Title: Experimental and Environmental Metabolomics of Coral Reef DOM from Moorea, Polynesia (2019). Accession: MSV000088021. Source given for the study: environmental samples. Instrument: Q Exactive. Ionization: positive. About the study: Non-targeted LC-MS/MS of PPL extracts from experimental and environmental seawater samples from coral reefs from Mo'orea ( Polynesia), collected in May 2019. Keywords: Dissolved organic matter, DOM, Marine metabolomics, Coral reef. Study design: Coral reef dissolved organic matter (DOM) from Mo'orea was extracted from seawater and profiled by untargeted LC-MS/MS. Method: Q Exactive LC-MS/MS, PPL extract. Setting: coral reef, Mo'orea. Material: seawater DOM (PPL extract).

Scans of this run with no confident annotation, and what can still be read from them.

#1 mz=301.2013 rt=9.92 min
81.070 [21] [C6H9+]
85.101 [13] [C6H13+]
95.086 [15] [C7H11+]
99.081 [10] [C6H11O+]
111.044 [9] [C6H7O2+]
113.096 [16] [C7H13O+]
123.080 [7] [C8H11O+]
129.055 [9] [C6H9O3+]
141.091 [15] [C8H13O2+]
177.127 [18]
193.159 [27] [C13H21O+]
221.154 [100] [C14H21O2+ (loss of C2H8O3)]
239.164 [11] [C14H23O3+ (loss of C2H6O2)]
253.180 [19] [C15H25O3+ (loss of CH4O2)]
Interpretation: Tentative composition C16H29O5+.

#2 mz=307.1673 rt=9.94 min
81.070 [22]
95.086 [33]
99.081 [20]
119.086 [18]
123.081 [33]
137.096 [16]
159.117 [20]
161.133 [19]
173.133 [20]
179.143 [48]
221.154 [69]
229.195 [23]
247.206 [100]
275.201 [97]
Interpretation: Small ions: 173.133 C13H17+, 161.133 C12H17+, 159.117 C12H15+, 137.096 C9H13O+, 123.081 C8H11O+, 119.086 C9H11+, 99.081 C6H11O+, 95.086 C7H11+, 81.070 C6H9+.

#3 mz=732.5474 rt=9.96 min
75.044 [2]
81.070 [2]
87.044 [3]
97.065 [5] [C6H9O+]
99.081 [7] [C6H11O+]
101.096 [5] [C6H13O+]
115.076 [23] [C6H11O2+]
117.091 [100] [C6H13O2+]
157.123 [3]
159.138 [2]
175.133 [39] [C9H19O3+]
233.175 [15] [C12H25O4+]
291.217 [2]
447.348 [3]
Interpretation: [M+NH4]+ of C36H74O13, probably PPG (12), CC(O)COC(C)COC(C)COC(C)COC(C)COC(C)COC(C)COC(C)COC(C)COC(C)COC(C)COC(C)CO. Likely class: Organooxygen compounds.
Candidates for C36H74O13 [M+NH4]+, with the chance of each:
PPG (12), CC(O)COC(C)COC(C)COC(C)COC(C)COC(C)COC(C)COC(C)COC(C)COC(C)COC(C)COC(C)CO 89%
something else 11%

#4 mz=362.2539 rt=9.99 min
81.070 [38] [C6H9+]
83.086 [27] [C6H11+]
93.070 [30] [C7H9+]
95.086 [52] [C7H11+]
102.091 [39]
107.086 [28] [C8H11+]
120.102 [100]
121.101 [40] [C9H13+]
133.101 [29] [C10H13+]
235.169 [48] [C15H23O2+]
267.196 [30] [C16H27O3+ (loss of C2H9NO3)]
277.216 [67]
309.243 [56]
345.203 [29]
Interpretation: Tentative composition C18H36NO6+.

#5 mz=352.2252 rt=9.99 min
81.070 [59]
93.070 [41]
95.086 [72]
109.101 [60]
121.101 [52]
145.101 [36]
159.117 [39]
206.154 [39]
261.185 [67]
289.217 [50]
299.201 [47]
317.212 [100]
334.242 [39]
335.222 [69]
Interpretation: Small ions: 159.117 C12H15+, 145.101 C11H13+, 121.101 C9H13+, 109.101 C8H13+, 95.086 C7H11+, 93.070 C7H9+, 81.070 C6H9+. Candidate ion formulas, none certain: C16H35NO5P+, score 0.27. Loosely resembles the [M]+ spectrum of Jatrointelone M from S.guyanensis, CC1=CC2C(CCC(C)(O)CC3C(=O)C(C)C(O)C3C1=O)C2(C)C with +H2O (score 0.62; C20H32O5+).

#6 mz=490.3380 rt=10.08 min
81.070 [10] [C6H9+]
93.070 [8] [C7H9+]
95.086 [13] [C7H11+]
99.081 [7] [C6H11O+]
107.086 [11] [C8H11+]
109.101 [7] [C8H13+]
121.101 [10] [C9H13+]
141.127 [11] [C9H17O+]
147.117 [7] [C11H15+]
165.128 [11] [C11H17O+]
169.123 [7] [C10H17O2+]
277.217 [56]
295.227 [100] [C18H31O3+]
309.243 [18] [C19H33O3+]
Interpretation: Tentative composition C25H48NO8+. Another ion of the same compound would help confirm this.

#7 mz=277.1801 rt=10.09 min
81.070 [18] [C6H9+]
85.101 [19] [C6H13+]
89.060 [100]
95.086 [15] [C7H11+]
107.086 [14] [C8H11+]
133.086 [19]
135.081 [14] [C9H11O+]
137.060 [52] [C8H9O2+]
147.044 [27] [C9H7O2+]
151.097 [25]
165.055 [27] [C9H9O3+]
245.153 [14] [C16H21O2+ (loss of CH4O)]
259.171 [13]
277.180 [26] [precursor]
Interpretation: C17H25O3+; most likely C17H24O3 as [M+H]+. No structure assigned.

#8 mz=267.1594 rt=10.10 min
81.070 [8] [C6H9+]
95.086 [12] [C7H11+]
105.034 [39] [C7H5O+]
107.086 [9] [C8H11+]
109.101 [8] [C8H13+]
119.086 [8] [C9H11+]
121.101 [8] [C9H13+]
133.101 [9] [C10H13+]
147.117 [8] [C11H15+]
149.060 [100] [C9H9O2+]
235.134 [7] [C14H19O3+ (loss of CH4O)]
235.170 [12]
249.128 [8]
249.186 [10]
Interpretation: C15H23O4+; most likely C15H22O4 as [M+H]+. No structure assigned. Likely class: Benzene and substituted derivatives.
Candidates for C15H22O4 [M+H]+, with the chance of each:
2-(2-butoxyethoxy)ethyl benzoate, CCCCOCCOCCOC(=O)c1ccccc1 26%
something else 74%

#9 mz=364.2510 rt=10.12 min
81.070 [12] [C6H9+]
83.086 [9] [C6H11+]
95.086 [15] [C7H11+]
107.085 [8] [C8H11+]
109.101 [11] [C8H13+]
136.076 [100] [C8H10NO+]
165.055 [63]
182.081 [85]
183.174 [21] [C12H23O+]
201.112 [11] [C10H17O4+]
264.269 [23] [C18H34N+ (loss of H4O4S)]
301.217 [13]
329.212 [11]
346.242 [40] [C18H36NO3S+ (loss of H2O)]
Interpretation: C18H38NO4S+; most likely C18H37NO4S as [M+H]+. No structure assigned. A better scan would help confirm this.
Candidates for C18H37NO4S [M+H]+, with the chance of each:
CCCCCCCCCCCCCC=CC(O)C(N)CS(=O)(=O)O (in silico) 16%
something else 84%

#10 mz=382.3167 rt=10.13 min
81.070 [10] [C6H9+]
85.101 [19] [C6H13+]
89.060 [100] [C4H9O2+]
95.086 [12] [C7H11+]
107.085 [9] [C8H11+]
109.102 [11] [C8H13+]
127.076 [9] [C7H11O2+]
133.086 [55] [C6H13O3+]
177.112 [9] [C8H17O4+]
239.149 [32] [C10H23O6+]
315.194 [9]
319.225 [10]
347.222 [14]
365.291 [28] [C19H41O6+ (loss of NH3)]
Interpretation: C19H44NO6+; most likely C19H40O6 as [M+NH4]+. No structure assigned. Likely class: Organooxygen compounds. A better scan would help confirm this.

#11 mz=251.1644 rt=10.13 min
81.070 [3] [C6H9+]
95.086 [4] [C7H11+]
107.086 [6] [C8H11+]
121.101 [8] [C9H13+]
133.101 [4] [C10H13+]
135.081 [4] [C9H11O+]
145.101 [3] [C11H13+]
149.024 [24]
163.148 [4] [C12H19+ (loss of C3H4O3)]
173.133 [5] [C13H17+ (loss of C2H6O3)]
177.055 [4]
191.143 [13] [C13H19O+ (loss of C2H4O2)]
233.154 [4] [C15H21O2+ (loss of H2O)]
251.164 [100] [precursor]
Interpretation: C15H23O3+; most likely C15H22O3 as [M+H]+. No structure assigned.

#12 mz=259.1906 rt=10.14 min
83.049 [13] [C5H7O+]
101.060 [91] [C5H9O2+]
111.044 [95] [C6H7O2+]
129.055 [100] [C6H9O3+]
147.065 [74] [C6H11O4+]
Interpretation: [M+H]+ of C14H26O4; probably Mono(2-ethylhexyl) adipate, CCCCC(CC)COC(=O)CCCCC(=O)O or a near isomer. Likely class: Fatty Acyls.
Candidates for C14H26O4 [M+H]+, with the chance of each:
Mono(2-ethylhexyl) adipate, CCCCC(CC)COC(=O)CCCCC(=O)O 20%
Diisobutyl adipate, CC(C)COC(=O)CCCCC(=O)OCC(C)C 4%
something else 76%

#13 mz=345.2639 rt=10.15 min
81.070 [39] [C6H9+]
85.101 [53] [C6H13+]
93.070 [32] [C7H9+]
95.086 [66] [C7H11+]
113.096 [63] [C7H13O+]
121.101 [75] [C9H13+]
139.112 [64] [C9H15O+]
147.117 [35] [C11H15+]
149.096 [30] [C10H13O+]
165.127 [41] [C11H17O+]
217.144 [27] [C11H21O4+]
277.216 [100] [C18H29O2+ (loss of CH8O3)]
295.227 [31] [C18H31O3+ (loss of CH6O2)]
309.243 [59] [C19H33O3+ (loss of 2 H2O)]
Interpretation: Tentatively the lipid FA 18:1;O3 methyl ester (C19H36O5, [M+H]+).

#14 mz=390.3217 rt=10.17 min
85.101 [20] [C6H13+]
95.086 [25] [C7H11+]
113.096 [30] [C7H13O+]
121.101 [22] [C9H13+]
137.096 [34] [C9H13O+]
165.128 [20] [C11H17O+]
185.118 [20] [C10H17O3+]
217.143 [18] [C11H21O4+]
234.976 [37]
277.217 [68] [C18H29O2+]
295.228 [35] [C18H31O3+ (loss of C3H13NO2)]
309.243 [100] [C19H33O3+ (loss of C2H11NO2)]
327.255 [20]
373.081 [21]
Interpretation: Tentative composition C21H44NO5+.

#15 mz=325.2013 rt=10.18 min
111.044 [5] [C6H7O2+]
115.039 [3]
153.055 [9] [C8H9O3+]
163.112 [2]
181.050 [5] [C9H9O4+]
181.122 [3]
191.107 [5] [C12H15O2+]
209.117 [100] [C12H17O3+]
219.102 [3]
237.112 [94] [C13H17O4+ (loss of C5H12O)]
251.128 [3]
269.139 [19] [C14H21O5+ (loss of C4H8)]
293.175 [9] [C17H25O4+ (loss of CH4O)]
325.202 [4] [precursor]
Interpretation: C18H29O5+; most likely C18H28O5 as [M+H]+. No structure assigned.

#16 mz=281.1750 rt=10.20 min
81.070 [72] [C6H9+]
83.086 [39] [C6H11+]
95.086 [86] [C7H11+]
96.089 [36]
109.101 [55] [C8H13+]
119.086 [27] [C9H11+]
121.101 [29] [C9H13+]
149.024 [68] [C8H5O3+]
150.027 [98]
151.029 [100]
205.123 [36] [C13H17O2+ (loss of C3H8O2)]
246.230 [57]
249.149 [65] [C15H21O3+ (loss of CH4O)]
264.241 [53]
Interpretation: Tentative composition C16H25O4+.

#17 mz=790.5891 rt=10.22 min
81.070 [4]
87.044 [4] [C4H7O2+]
97.065 [7] [C6H9O+]
99.081 [8] [C6H11O+]
101.096 [7] [C6H13O+]
115.076 [31] [C6H11O2+]
117.091 [100] [C6H13O2+]
157.123 [3]
159.138 [3]
175.133 [39] [C9H19O3+]
184.074 [3]
233.175 [16] [C12H25O4+]
291.218 [2]
447.345 [3]
Interpretation: [M+NH4]+ of C39H80O14, probably CC(O)COC(C)COC(C)COC(C)COC(C)COC(C)COC(C)COC(C)COC(C)COC(C)COC(C)COC(C)COC(C)CO. Likely class: Organooxygen compounds.
Candidates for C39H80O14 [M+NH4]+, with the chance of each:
CC(O)COC(C)COC(C)COC(C)COC(C)COC(C)COC(C)COC(C)COC(C)COC(C)COC(C)COC(C)COC(C)CO 76%
something else 24%

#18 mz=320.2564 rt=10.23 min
81.070 [7] [C6H9+]
95.085 [8] [C7H11+]
107.086 [7] [C8H11+]
109.101 [10] [C8H13+]
111.117 [8] [C8H15+]
130.159 [9] [C8H20N+]
149.024 [17]
191.107 [26] [C12H15O2+]
206.105 [8]
211.112 [12]
243.138 [12]
285.185 [7]
302.220 [8]
320.258 [100] [precursor]
Interpretation: Tentative composition C20H34NO2+.

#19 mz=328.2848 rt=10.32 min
81.070 [10] [C6H9+]
83.086 [9] [C6H11+]
95.086 [19] [C7H11+]
97.101 [8] [C7H13+]
109.101 [15] [C8H13+]
111.081 [7] [C7H11O+]
119.086 [7] [C9H11+]
133.101 [7] [C10H13+]
147.117 [5] [C11H15+]
175.148 [33] [C13H19+]
193.159 [24]
211.169 [13] [C13H23O2+]
228.196 [100] [C13H26NO2+]
279.196 [7]
Interpretation: Ion formula C19H38NO3+; adduct and structure open. A better scan would help confirm this.

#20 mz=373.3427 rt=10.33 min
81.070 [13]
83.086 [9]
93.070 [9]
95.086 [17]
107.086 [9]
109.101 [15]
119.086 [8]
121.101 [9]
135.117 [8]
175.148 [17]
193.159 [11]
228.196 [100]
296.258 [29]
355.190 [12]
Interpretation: Candidate ion formulas, none certain: C21H45N2O3+, score 0.58. If C21H45N2O3+: fragments: 296.258 C18H34NO2+, 228.196 C13H26NO2+, 193.159 C13H21O+, 175.148 C13H19+, 135.117 C10H15+, 121.101 C9H13+, 119.086 C9H11+, 109.101 C8H13+, 107.086 C8H11+, 95.086 C7H11+, 93.070 C7H9+, 83.086 C6H11+, 81.070 C6H9+.

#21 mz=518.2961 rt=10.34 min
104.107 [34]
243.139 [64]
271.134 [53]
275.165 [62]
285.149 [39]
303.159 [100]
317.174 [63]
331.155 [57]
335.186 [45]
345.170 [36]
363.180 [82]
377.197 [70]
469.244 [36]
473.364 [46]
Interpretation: Tentative composition C25H44NO10+.

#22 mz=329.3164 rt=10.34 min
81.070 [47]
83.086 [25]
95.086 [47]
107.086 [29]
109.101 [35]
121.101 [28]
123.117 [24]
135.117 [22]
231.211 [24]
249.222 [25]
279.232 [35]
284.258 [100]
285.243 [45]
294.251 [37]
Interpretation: Neutral losses: C2H7N to 284.258. Small ions: 123.117 C9H15+, 121.101 C9H13+, 109.101 C8H13+, 107.086 C8H11+, 95.086 C7H11+, 83.086 C6H11+, 81.070 C6H9+. Candidate ion formulas, none certain: C19H41N2O2+, score 0.20.

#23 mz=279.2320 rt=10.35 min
81.070 [32] [C6H9+]
83.086 [11] [C6H11+]
93.070 [17] [C7H9+]
95.086 [31] [C7H11+]
107.086 [18] [C8H11+]
109.101 [20] [C8H13+]
121.101 [18] [C9H13+]
123.117 [10] [C9H15+]
135.117 [19] [C10H15+]
149.024 [100]
153.128 [14] [C10H17O+]
247.170 [9]
261.219 [9]
279.230 [24] [precursor]
Interpretation: Ion formula C18H31O2+; adduct and structure open. Likely class: Fatty Acyls.

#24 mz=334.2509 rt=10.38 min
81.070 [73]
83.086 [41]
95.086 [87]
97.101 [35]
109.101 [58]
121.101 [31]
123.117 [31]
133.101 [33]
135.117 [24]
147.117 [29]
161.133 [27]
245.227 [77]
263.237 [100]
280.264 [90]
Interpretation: Small ions: 161.133 C12H17+, 147.117 C11H15+, 135.117 C10H15+, 133.101 C10H13+, 123.117 C9H15+, 121.101 C9H13+, 109.101 C8H13+, 97.101 C7H13+, 95.086 C7H11+, 83.086 C6H11+, 81.070 C6H9+.

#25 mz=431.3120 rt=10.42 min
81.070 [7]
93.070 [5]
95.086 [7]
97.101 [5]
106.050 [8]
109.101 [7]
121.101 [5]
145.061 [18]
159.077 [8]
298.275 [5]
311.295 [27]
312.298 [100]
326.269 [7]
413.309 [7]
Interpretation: C22H43N2O6+; most likely C22H42N2O6 as [M+H]+. No structure assigned.

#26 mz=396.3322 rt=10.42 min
83.086 [1]
85.101 [15] [C6H13+]
87.044 [2]
89.060 [100] [C4H9O2+]
107.070 [2]
133.086 [71] [C6H13O3+]
151.097 [6] [C6H15O4+]
177.112 [10] [C8H17O4+]
195.123 [5] [C8H19O5+]
229.216 [1]
239.149 [58] [C10H23O6+]
379.306 [15] [C20H43O6+ (loss of NH3)]
Interpretation: Tentatively 2-[2-[2-[2-(2-decoxyethoxy)ethoxy]ethoxy]ethoxy]ethanol, CCCCCCCCCCOCCOCCOCCOCCOCCO or a related isomer (C20H42O6, [M+NH4]+). Likely class: Organooxygen compounds.
Candidates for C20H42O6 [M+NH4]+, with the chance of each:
2-[2-[2-[2-(2-decoxyethoxy)ethoxy]ethoxy]ethoxy]ethanol, CCCCCCCCCCOCCOCCOCCOCCOCCO 50%
CCCCC(C)CCCCOCCOCCOCCOCCOCCO 6%
CCCCCCC(C)CCOCCOCCOCCOCCOCCO 5%
CC(C)CCCCCCCOCCOCCOCCOCCOCCO 4%
CCCCCC(C)CCCOCCOCCOCCOCCOCCO 4%
something else 31%

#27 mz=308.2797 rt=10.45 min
83.086 [2]
85.101 [23] [C6H13+]
89.060 [100]
99.117 [1]
107.070 [6] [C4H11O3+]
133.086 [29]
141.164 [1]
151.097 [78] [C6H15O4+]
229.217 [3]
291.253 [23] [C16H35O4+ (loss of NH3)]
Interpretation: Tentatively 2-[2-(2-decoxyethoxy)ethoxy]ethanol, CCCCCCCCCCOCCOCCOCCO or a related isomer (C16H34O4, [M+NH4]+). Likely class: Organooxygen compounds.
Candidates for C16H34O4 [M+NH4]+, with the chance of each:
2-[2-(2-decoxyethoxy)ethoxy]ethanol, CCCCCCCCCCOCCOCCOCCO 56%
2-[2-[2-(8-methylnonoxy)ethoxy]ethoxy]ethanol, CC(C)CCCCCCCOCCOCCOCCO 11%
something else 33%

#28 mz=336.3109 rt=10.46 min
81.070 [60] [C6H9+]
83.086 [34] [C6H11+]
89.060 [100]
95.086 [64] [C7H11+]
97.101 [26] [C7H13+]
109.101 [49] [C8H13+]
133.086 [33]
133.101 [25] [C10H13+]
151.097 [27] [C6H15O4+]
245.227 [58]
255.138 [32]
263.237 [62]
280.264 [63]
287.165 [36]
Interpretation: C18H42NO4+; most likely C18H38O4 as [M+NH4]+. No structure assigned.

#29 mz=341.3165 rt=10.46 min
81.070 [41] [C6H9+]
93.070 [26] [C7H9+]
95.086 [59] [C7H11+]
107.086 [26] [C8H11+]
109.101 [34] [C8H13+]
121.101 [41] [C9H13+]
123.117 [23] [C9H15+]
135.117 [33] [C10H15+]
149.133 [24] [C11H17+]
233.227 [42] [C17H29+]
243.211 [27]
261.222 [51]
279.232 [84]
296.259 [100] [C18H34NO2+ (loss of C2H7N)]
Interpretation: Tentative composition C20H41N2O2+. Another ion of the same compound would help confirm this.
